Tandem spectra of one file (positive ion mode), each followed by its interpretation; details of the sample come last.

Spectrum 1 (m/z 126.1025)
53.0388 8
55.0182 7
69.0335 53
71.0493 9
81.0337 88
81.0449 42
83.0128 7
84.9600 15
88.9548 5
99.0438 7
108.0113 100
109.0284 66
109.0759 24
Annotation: Ion C6H12N3+, likely [M+H]+ of C6H11N3; structure open.

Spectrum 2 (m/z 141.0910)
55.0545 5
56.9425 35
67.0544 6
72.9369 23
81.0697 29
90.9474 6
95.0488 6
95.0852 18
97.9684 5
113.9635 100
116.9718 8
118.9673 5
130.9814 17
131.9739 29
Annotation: Ion C8H13O2+, likely [M+H]+ of C8H12O2; structure open. Much of the strong signal is not assigned to this ion.

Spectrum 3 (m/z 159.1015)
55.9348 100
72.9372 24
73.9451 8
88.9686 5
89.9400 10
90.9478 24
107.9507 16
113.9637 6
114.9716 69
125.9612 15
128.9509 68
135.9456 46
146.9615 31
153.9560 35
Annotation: Reads as inorganic or metal-containing ion.

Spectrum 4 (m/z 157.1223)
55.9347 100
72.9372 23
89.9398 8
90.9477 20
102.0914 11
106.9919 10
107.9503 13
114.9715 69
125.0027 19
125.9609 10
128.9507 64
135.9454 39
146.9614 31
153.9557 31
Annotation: Ion C9H17O2+, likely [M+H]+ of C9H16O2; structure open. Much of the strong signal is not assigned to this ion.

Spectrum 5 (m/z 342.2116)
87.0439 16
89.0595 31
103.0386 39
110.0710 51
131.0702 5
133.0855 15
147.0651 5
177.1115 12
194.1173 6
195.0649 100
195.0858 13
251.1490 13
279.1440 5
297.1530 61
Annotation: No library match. Formula: undetermined. Precursor loses C2H7N to 297.1530, C3H9NO2 to 251.1490. Small ions: 131.0702 C6H11O3+, 110.0710 C5H8N3+, 103.0386 C4H7O3+, 89.0595 C4H9O2+, 87.0439 C4H7O2+.

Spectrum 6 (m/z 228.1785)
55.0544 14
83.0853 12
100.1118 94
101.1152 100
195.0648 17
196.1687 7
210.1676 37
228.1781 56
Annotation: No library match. Formula: undetermined. Precursor loses H2O to 210.1676. Small ions: 100.1118 C6H14N+, 83.0853 C6H11+, 55.0544 C4H7+.

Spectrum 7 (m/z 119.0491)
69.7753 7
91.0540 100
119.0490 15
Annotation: Tentative composition C8H7O+.
Assigned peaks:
m/z 119.0490 C8H7O+ precursor
m/z 91.0540 C7H7+ loss of CO
Possible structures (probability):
Benzofuran, c1ccc2occc2c1 as [M+H]+: 0.27
Phenylacetic acid, O=C(O)Cc1ccccc1 as [M+H-H2O]+: 0.05
Isobenzofuran, c1ccc2cocc2c1 as [M+H]+: 0.03
something else: 0.65

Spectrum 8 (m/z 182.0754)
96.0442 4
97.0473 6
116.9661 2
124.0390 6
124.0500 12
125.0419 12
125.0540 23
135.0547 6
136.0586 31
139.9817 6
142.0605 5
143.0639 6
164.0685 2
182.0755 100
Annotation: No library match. Formula: undetermined.

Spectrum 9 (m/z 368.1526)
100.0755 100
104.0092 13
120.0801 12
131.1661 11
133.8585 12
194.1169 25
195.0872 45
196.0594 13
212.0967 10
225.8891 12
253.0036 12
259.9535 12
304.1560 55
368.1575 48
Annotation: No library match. Formula: undetermined. Small ions: 120.0801 C8H10N+, 100.0755 C5H10NO+.

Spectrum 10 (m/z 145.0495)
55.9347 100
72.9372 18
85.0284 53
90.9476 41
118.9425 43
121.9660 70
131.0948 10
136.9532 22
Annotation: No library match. Formula: undetermined. Precursor loses C2H4O2 to 85.0284. Small ions: 85.0284 C4H5O2+.

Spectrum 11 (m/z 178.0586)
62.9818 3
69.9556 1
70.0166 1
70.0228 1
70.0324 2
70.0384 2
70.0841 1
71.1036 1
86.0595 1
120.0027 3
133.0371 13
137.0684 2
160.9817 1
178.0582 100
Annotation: [M+Na]+ of C6H9N3O2, probably histidine, NC(Cc1c[nH]cn1)C(=O)O. Likely class: Carboxylic acids and derivatives.
Assigned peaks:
m/z 178.0582 C6H9N3NaO2+ precursor
m/z 133.0371 C5H6N2NaO+ loss of CH3NO
m/z 86.0595 C4H8NO+ loss of C2HN2NaO
Possible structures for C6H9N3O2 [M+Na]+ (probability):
histidine, NC(Cc1c[nH]cn1)C(=O)O: 0.80
NC(Cc1cn2n1C2)C(=O)O: 0.05
2-amino-3-(4H-pyrazol-3-yl)propanoic acid, NC(CC1=NN=CC1)C(=O)O: 0.03
something else: 0.12

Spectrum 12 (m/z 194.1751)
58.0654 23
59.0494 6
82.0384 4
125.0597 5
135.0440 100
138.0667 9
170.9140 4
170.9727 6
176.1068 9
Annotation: Tentative composition C9H24NO3+. The call may need more than this one scan.

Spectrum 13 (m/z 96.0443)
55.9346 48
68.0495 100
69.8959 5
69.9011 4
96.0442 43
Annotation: Ion C5H6NO+, likely [M+H]+ of C5H5NO; structure open.
Assigned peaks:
m/z 96.0442 C5H6NO+ precursor
m/z 68.0495 C4H6N+ loss of CO
Possible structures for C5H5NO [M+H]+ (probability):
1H-Pyrrole-2-carbaldehyde, O=Cc1ccc[nH]1: 0.14
something else: 0.86

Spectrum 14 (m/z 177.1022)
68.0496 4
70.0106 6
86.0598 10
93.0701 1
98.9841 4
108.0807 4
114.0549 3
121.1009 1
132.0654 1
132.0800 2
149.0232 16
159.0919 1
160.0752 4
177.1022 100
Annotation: Ion C10H13N2O+, likely [M+H]+ of C10H12N2O; structure open.

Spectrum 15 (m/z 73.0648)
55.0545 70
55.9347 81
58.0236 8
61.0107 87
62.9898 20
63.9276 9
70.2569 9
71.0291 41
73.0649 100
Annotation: Ion C4H9O+, likely [M+H]+ of C4H8O; structure open.

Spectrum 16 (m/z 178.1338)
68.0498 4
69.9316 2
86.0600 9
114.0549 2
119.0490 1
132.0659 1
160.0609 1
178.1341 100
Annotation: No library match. Formula: undetermined. Small ions: 68.0498 C4H6N+.

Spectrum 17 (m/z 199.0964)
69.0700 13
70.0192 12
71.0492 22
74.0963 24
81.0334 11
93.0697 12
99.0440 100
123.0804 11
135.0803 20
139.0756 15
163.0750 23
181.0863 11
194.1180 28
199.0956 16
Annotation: Ion C10H15O4+, likely [M+H]+ of C10H14O4; structure open.
Assigned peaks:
m/z 199.0956 C10H15O4+ precursor
m/z 181.0863 C10H13O3+ loss of H2O
m/z 163.0750 C10H11O2+ loss of 2 H2O
m/z 139.0756 C8H11O2+ loss of C2H4O2
m/z 135.0803 C9H11O+ loss of CH2O2 + H2O
m/z 123.0804 C8H11O+ loss of C2H4O3
m/z 99.0440 C5H7O2+
m/z 93.0697 C7H9+
m/z 81.0334 C5H5O+
m/z 71.0492 C4H7O+
m/z 69.0700 C5H9+
Possible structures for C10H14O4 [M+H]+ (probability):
1-(2-methyl-5-oxooxolan-2-yl)pentane-1,4-dione, CC(=O)CCC(=O)C1(C)CCC(=O)O1: 0.28
CC(=O)CCC(=O)CC1CCC(=O)O1 (in silico): 0.03
something else: 0.69

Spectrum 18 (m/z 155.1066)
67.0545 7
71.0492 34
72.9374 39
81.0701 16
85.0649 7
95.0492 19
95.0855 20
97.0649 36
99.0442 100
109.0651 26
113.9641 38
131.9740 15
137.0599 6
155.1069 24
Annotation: Ion C9H15O2+, likely [M+H]+ of C9H14O2; structure open.
Assigned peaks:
m/z 155.1069 C9H15O2+ precursor
m/z 109.0651 C7H9O+ loss of C2H6O
m/z 99.0442 C5H7O2+ loss of C4H8
m/z 97.0649 C6H9O+ loss of C3H6O
m/z 95.0855 C7H11+ loss of C2H4O2
m/z 95.0492 C6H7O+ loss of C3H8O
m/z 85.0649 C5H9O+ loss of C4H6O
m/z 81.0701 C6H9+ loss of C3H6O2
m/z 71.0492 C4H7O+ loss of C5H8O
m/z 67.0545 C5H7+ loss of C4H8O2

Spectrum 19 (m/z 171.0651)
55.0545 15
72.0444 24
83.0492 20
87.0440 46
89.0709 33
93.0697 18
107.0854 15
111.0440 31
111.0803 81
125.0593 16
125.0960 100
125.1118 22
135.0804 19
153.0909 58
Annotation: Ion C8H11O4+, likely [M+H]+ of C8H10O4; structure open.

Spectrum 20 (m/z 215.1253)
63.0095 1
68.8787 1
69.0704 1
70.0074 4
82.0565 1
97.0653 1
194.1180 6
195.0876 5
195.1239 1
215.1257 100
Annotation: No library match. Formula: undetermined.

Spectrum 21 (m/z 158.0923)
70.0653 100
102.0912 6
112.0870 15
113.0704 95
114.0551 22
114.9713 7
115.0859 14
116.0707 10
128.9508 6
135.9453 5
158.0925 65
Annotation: [M+H-H2O]+ of C6H13N3O3, probably Citrulline, NC(=O)NCCCC(N)C(=O)O. Likely class: Carboxylic acids and derivatives.
Assigned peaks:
m/z 158.0925 C6H12N3O2+ precursor
m/z 116.0707 C5H10NO2+ loss of CH2N2
m/z 115.0859 C5H11N2O+ loss of HNCO
m/z 114.0551 C5H8NO2+ loss of CH4N2
m/z 113.0704 C5H9N2O+ loss of CH3NO
m/z 112.0870 C5H10N3+ loss of CH2O2
m/z 102.0912 C5H12NO+ loss of CN2O
m/z 70.0653 C4H8N+ loss of C2H4N2O2
Possible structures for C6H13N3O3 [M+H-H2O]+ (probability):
Citrulline, NC(=O)NCCCC(N)C(=O)O: 0.85
something else: 0.15

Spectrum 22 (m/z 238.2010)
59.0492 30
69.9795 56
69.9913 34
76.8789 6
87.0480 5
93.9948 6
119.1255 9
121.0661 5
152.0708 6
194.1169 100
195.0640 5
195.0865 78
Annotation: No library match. Formula: undetermined.

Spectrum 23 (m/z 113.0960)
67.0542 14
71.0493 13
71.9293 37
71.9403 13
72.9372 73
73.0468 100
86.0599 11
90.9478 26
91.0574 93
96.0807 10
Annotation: Tentative composition C7H13O+. The call may need more than this one scan. Much of the strong signal is not assigned to this ion.

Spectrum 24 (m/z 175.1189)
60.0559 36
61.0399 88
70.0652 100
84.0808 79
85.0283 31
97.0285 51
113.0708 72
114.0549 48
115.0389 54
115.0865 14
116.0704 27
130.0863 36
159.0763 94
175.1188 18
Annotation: Ion C6H15N4O2+, likely [M+H]+ of C6H14N4O2; structure open.
Assigned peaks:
m/z 175.1188 C6H15N4O2+ precursor
m/z 116.0704 C5H10NO2+ loss of CH5N3
m/z 115.0865 C5H11N2O+ loss of CH4N2O
m/z 114.0549 C5H8NO2+ loss of CH7N3
m/z 113.0708 C5H9N2O+ loss of CH6N2O
m/z 85.0283 C4H5O2+ loss of C2H10N4
m/z 84.0808 C5H10N+ loss of CH5N3O2
m/z 70.0652 C4H8N+
Possible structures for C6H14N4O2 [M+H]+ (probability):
Arginine, NC(N)=NCCCC(N)C(=O)O: 0.44
something else: 0.56

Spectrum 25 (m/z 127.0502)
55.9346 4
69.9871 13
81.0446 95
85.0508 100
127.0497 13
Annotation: Tentative composition C5H7N2O2+. The call may need more than this one scan.

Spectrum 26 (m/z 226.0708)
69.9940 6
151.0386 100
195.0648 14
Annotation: Tentative composition C10H12NO5+.
Assigned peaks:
m/z 151.0386 C8H7O3+ loss of C2H5NO2

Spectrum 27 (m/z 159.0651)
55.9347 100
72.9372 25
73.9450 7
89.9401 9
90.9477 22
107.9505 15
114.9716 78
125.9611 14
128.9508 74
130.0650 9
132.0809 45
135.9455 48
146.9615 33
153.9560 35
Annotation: Reads as inorganic or metal-containing ion.

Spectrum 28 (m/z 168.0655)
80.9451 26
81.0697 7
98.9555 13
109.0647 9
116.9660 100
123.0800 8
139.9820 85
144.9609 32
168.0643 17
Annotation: Tentative composition C8H10NO3+. Much of the strong signal is not assigned to this ion.

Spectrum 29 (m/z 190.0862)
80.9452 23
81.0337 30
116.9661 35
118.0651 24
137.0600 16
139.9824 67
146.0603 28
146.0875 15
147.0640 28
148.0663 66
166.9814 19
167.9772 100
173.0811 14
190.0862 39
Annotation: Ion C11H12NO2+, likely [M+H]+ of C11H11NO2; structure open. Much of the strong signal is not assigned to this ion.
